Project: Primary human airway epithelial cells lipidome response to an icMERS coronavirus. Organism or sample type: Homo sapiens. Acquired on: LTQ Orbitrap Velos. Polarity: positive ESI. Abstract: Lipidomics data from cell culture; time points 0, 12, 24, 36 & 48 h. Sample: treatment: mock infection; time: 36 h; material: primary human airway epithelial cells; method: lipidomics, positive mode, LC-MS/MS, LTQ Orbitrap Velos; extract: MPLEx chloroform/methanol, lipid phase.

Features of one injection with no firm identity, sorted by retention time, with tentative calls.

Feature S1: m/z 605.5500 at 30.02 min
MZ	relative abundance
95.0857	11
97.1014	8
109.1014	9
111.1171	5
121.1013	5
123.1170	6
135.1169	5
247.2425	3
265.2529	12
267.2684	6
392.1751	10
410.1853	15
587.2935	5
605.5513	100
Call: Composition C39H73O4+; not identified further.

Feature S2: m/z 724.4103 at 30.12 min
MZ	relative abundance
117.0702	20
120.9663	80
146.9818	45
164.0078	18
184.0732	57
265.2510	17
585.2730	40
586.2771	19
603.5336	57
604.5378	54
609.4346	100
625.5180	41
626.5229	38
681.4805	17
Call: Fragments with one fitting formula: 117.0702 C9H9+.

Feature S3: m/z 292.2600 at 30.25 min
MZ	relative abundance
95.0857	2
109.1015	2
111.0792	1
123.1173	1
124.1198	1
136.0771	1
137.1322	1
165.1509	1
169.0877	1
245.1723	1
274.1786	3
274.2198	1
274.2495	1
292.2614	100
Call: Mass differences fit H2O to 274.2495.

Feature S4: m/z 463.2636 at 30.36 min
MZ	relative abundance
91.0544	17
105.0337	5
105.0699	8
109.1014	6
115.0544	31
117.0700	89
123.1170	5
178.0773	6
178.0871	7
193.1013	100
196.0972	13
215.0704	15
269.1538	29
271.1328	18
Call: Fragments with one fitting formula: 117.0700 C9H9+, 115.0544 C9H7+, 91.0544 C7H7+. Formula candidates: C25H39N2O4S+, score 0.13; C21H39N2O9+, score 0.08.

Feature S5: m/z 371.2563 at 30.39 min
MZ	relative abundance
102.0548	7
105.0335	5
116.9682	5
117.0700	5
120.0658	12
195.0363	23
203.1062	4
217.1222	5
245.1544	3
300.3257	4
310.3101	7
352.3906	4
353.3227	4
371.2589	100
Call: Best ion formula, uncertain: C24H35O3+.

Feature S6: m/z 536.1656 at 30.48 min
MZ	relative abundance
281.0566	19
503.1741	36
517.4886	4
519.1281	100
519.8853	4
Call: Reads as siloxane background ion. A better scan would help confirm this.

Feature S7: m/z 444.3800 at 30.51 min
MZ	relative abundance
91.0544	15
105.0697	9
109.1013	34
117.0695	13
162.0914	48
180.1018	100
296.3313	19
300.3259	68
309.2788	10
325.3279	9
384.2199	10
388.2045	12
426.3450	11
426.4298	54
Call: Fragments with one fitting formula: 117.0695 C9H9+, 109.1013 C8H13+, 91.0544 C7H7+.

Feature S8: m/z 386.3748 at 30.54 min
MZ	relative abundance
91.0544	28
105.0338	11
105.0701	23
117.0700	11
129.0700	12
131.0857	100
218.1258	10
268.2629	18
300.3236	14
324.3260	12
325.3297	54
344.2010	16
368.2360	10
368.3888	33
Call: Fragments with one fitting formula: 131.0857 C10H11+, 105.0701 C8H9+, 91.0544 C7H7+.

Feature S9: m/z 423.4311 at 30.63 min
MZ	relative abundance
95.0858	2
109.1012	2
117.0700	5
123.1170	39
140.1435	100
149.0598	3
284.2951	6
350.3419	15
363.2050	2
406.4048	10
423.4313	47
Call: Mass differences fit NH3 to 406.4048. Tentatively N-(2,2,6,6-tetramethylpiperidin-4-yl)octadecanamide, CCCCCCCCCCCCCCCCCC(=O)NC1CC(C)(C)NC(C)(C)C1 or a related isomer (C27H54N2O, [M+H]+).
Chance of each structure for C27H54N2O [M+H]+: N-(2,2,6,6-tetramethylpiperidin-4-yl)octadecanamide, CCCCCCCCCCCCCCCCCC(=O)NC1CC(C)(C)NC(C)(C)C1, p=0.63; something else, p=0.37

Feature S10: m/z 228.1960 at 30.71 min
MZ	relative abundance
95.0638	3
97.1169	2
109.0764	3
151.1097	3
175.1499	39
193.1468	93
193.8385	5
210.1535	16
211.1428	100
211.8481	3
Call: Best ion formula, uncertain: C13H26NO2+. Some main peaks are unassigned, so the spectrum may be mixed.

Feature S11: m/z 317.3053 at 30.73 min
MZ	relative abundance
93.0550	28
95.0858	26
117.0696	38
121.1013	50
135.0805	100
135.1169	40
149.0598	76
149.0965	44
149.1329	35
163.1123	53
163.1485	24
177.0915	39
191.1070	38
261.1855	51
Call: Best ion formula, uncertain: C19H41O3+. A better scan would help confirm this.

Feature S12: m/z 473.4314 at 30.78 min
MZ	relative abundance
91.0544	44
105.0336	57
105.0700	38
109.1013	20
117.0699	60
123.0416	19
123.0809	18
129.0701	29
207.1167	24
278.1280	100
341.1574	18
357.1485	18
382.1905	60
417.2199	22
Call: Fragments with one fitting formula: 117.0699 C9H9+, 105.0700 C8H9+, 91.0544 C7H7+.

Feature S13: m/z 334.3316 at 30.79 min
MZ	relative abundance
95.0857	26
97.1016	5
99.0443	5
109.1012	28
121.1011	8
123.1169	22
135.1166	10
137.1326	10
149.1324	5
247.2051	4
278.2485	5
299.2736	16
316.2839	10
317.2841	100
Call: Fragments with one fitting formula: 123.1169 C9H15+, 109.1012 C8H13+, 95.0857 C7H11+.

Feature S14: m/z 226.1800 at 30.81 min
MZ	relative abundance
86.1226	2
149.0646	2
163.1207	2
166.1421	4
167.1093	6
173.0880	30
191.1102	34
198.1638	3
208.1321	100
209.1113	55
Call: Composition C13H24NO2+; not identified further. A better scan would help confirm this. Some main peaks are unassigned, so the spectrum may be mixed.

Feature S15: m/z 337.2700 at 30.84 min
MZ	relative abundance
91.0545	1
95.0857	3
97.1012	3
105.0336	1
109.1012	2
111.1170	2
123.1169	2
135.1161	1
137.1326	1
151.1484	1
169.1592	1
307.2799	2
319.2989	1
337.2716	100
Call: Fragments with one fitting formula: 109.1012 C8H13+, 97.1012 C7H13+, 95.0857 C7H11+.

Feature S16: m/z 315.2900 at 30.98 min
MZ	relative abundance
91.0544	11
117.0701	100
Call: Fragments with one fitting formula: 91.0544 C7H7+. Formula candidates: C19H39O3+, score 0.62. If right, neutral C19H38O3, [M+H]+.

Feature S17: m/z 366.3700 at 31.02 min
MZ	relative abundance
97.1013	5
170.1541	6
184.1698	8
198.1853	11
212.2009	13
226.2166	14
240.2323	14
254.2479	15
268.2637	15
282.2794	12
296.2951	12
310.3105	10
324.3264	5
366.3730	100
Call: Fragments with one fitting formula: 97.1013 C7H13+.

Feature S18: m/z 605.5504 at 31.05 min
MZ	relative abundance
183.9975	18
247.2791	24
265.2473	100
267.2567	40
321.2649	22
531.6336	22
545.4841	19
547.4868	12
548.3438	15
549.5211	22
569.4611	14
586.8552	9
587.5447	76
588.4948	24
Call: Composition C39H73O4+; not identified further. A better scan would help confirm this.

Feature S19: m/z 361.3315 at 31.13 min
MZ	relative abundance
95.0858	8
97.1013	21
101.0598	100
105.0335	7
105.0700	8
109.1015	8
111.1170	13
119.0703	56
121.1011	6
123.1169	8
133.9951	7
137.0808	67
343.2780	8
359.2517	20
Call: Fragments with one fitting formula: 119.0703 C5H11O3+, 101.0598 C5H9O2+, 97.1013 C7H13+. Formula candidates: C21H45O4+, score 0.55. If right, neutral C21H44O4, [M+H]+.

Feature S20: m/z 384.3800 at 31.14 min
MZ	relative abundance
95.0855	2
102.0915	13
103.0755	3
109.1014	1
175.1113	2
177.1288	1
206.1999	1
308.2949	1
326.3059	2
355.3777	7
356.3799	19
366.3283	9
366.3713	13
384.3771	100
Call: Mass differences fit H2O to 366.3713. Fragments with one fitting formula: 103.0755 C5H11O2+, 102.0915 C5H12NO+, 95.0855 C7H11+.

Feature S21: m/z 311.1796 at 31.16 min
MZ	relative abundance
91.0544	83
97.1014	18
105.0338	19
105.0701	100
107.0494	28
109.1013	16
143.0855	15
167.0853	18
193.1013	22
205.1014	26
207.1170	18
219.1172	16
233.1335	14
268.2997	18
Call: Mass differences fit C6H6 to 233.1335. Fragments with one fitting formula: 105.0701 C8H9+, 91.0544 C7H7+. Formula candidates: C24H23+, score 0.65; C21H24FO+, score 0.30.

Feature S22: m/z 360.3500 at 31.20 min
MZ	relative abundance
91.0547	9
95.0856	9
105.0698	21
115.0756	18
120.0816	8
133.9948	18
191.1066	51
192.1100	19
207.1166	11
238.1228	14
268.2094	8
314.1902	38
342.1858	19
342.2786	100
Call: Fragments with one fitting formula: 115.0756 C6H11O2+, 105.0698 C8H9+, 91.0547 C7H7+.

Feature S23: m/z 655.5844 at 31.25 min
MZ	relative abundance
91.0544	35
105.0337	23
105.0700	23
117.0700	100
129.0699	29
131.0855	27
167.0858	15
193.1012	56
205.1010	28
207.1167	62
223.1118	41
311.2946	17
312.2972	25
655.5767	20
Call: Fragments with one fitting formula: 129.0699 C10H9+, 117.0700 C9H9+, 91.0544 C7H7+. Formula candidates: C40H79O6+, score 0.38.

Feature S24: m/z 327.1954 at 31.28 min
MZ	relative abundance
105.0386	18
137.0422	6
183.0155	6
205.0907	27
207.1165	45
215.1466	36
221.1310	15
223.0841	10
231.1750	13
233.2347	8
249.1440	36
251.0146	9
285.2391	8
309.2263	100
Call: Composition C21H27O3+; not identified further. A better scan would help confirm this.

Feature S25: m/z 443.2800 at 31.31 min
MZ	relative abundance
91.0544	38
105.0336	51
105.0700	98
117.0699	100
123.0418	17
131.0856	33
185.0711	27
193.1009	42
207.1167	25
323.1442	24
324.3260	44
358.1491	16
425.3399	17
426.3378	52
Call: Best ion formula, uncertain: C27H39O5+.

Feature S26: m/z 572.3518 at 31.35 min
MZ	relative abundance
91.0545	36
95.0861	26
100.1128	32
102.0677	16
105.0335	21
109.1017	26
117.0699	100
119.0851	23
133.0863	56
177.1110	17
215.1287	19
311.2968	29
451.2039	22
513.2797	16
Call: Mass differences fit C3H9N to 513.2797. Fragments with one fitting formula: 133.0863 C6H13O3+, 117.0699 C9H9+, 91.0545 C7H7+.

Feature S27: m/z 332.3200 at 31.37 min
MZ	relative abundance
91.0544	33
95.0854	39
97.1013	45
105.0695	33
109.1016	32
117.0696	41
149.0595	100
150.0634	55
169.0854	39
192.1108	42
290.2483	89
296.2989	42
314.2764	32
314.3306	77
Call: Mass differences fit 2 H2O to 296.2989. Fragments with one fitting formula: 117.0696 C9H9+, 97.1013 C7H13+, 95.0854 C7H11+.

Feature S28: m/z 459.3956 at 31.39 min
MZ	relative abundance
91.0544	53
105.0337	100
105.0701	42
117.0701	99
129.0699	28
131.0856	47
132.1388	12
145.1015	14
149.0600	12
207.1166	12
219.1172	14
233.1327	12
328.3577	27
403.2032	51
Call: Fragments with one fitting formula: 131.0856 C10H11+, 117.0701 C9H9+, 91.0544 C7H7+. Formula candidates: C29H51N2O2+, score 0.23.

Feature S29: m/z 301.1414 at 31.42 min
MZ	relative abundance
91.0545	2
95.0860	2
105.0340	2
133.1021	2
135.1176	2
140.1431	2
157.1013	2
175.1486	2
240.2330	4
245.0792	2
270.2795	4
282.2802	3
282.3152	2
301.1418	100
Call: Mass differences fit C4H8 to 245.0792. Best ion formula, uncertain: C16H22NaO4+.
